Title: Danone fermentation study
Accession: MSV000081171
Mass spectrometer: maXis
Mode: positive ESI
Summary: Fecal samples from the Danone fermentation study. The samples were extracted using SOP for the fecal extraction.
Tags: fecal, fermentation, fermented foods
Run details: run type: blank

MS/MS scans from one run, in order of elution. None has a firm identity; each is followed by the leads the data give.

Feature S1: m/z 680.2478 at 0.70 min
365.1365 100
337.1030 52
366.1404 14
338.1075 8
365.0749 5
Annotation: Best ion formula, uncertain: C35H35N8O5S+. The selected precursor is its M+1 isotope peak.

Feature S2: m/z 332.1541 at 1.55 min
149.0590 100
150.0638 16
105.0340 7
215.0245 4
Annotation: Not annotated.

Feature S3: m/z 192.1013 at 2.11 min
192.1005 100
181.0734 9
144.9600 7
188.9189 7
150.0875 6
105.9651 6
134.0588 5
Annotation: Best ion formula, uncertain: C11H14NO2+.
